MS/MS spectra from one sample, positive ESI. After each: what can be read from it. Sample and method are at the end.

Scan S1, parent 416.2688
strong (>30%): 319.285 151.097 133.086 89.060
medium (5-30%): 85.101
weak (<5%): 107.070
Fragments: 319.285 C18H39O4+, 151.097 C6H15O4+, 133.086 C6H13O3+, 107.070 C4H11O3+, 89.060 C4H9O2+, 85.101 C6H13+. Likely 2-[2-(2-dodecoxyethoxy)ethoxy]ethyl hydrogen sulfate, CCCCCCCCCCCCOCCOCCOCCOS(=O)(=O)O or a close isomer (C18H38O7S, [M+NH4]+). Class: Organic sulfuric acids and derivatives. Observed at 336 s.
Structure candidates for C18H38O7S [M+NH4]+, most likely first: 2-[2-(2-dodecoxyethoxy)ethoxy]ethyl hydrogen sulfate, CCCCCCCCCCCCOCCOCCOCCOS(=O)(=O)O, p=70% | not listed, p=30%

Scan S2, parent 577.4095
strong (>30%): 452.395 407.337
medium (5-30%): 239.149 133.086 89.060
Low-mass fragments fit 133.086 C6H13O3+, 89.060 C4H9O2+. Possible markers: 89.060 (polyethylene glycol unit). Observed at 357 s.

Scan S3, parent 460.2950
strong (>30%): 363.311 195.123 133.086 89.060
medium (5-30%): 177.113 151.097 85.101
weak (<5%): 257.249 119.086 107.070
Likely CCCCCCCCCCCCOCCOCCOCCOCCOS(=O)(=O)O or a close isomer (C20H42O8S, [M+NH4]+). Class: Organic sulfuric acids and derivatives. Observed at 345 s.
Structure candidates for C20H42O8S [M+NH4]+, most likely first: CCCCCCCCCCCCOCCOCCOCCOCCOS(=O)(=O)O, p=75% | not listed, p=25%

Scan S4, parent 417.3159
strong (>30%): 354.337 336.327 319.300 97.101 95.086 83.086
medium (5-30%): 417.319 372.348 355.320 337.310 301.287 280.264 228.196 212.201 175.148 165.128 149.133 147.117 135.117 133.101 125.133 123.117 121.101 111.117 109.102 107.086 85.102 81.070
Low-mass fragments fit 149.133 C11H17+, 123.117 C9H15+, 111.117 C8H15+, 109.102 C8H13+, 97.101 C7H13+, 95.086 C7H11+, 83.086 C6H11+, 81.070 C6H9+. Ranked ion formulas (unconfirmed): C22H45N2O3S+ (score 0.10, explains 95%). Observed at 359 s.

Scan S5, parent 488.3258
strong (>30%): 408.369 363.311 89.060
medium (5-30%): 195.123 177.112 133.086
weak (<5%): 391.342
Precursor loses SO3 to 408.369. Tentatively CCCCCCCCCCCCCCOCCOCCOCCOCCOS(=O)(=O)O or a related isomer (C22H46O8S, [M+NH4]+). Class: Organic sulfuric acids and derivatives. This scan alone may not settle the call. Observed at 349 s.
Structure candidates for C22H46O8S [M+NH4]+, most likely first: CCCCCCCCCCCCCCOCCOCCOCCOCCOS(=O)(=O)O, p=68% | not listed, p=32%

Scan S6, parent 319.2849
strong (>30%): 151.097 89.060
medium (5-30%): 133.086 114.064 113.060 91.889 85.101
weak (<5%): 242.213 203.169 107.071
Main product ions: 151.097 C6H15O4+, 113.060 C6H9O2+, 107.071 C4H11O3+, 85.101 C6H13+. Likely Triethylene Glycol Monododecyl Ether, CCCCCCCCCCCCOCCOCCOCCO or a close isomer (C18H38O4, [M+H]+). Class: Organooxygen compounds. Observed at 337 s.
Structure candidates for C18H38O4 [M+H]+, most likely first: Triethylene Glycol Monododecyl Ether, CCCCCCCCCCCCOCCOCCOCCO, p=78% | not listed, p=22%

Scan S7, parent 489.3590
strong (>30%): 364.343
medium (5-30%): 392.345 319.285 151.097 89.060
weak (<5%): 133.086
Low-mass fragments fit 151.097 C6H15O4+, 89.060 C4H9O2+. Observed at 337 s.

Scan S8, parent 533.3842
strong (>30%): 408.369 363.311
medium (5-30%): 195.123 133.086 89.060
Low-mass fragments fit 133.086 C6H13O3+, 89.060 C4H9O2+. Observed at 349 s.

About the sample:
Instrument: Q Exactive
Study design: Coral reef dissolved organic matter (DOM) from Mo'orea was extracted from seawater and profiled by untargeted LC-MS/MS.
Run type: blank
Method: Q Exactive LC-MS/MS, PPL extract
Data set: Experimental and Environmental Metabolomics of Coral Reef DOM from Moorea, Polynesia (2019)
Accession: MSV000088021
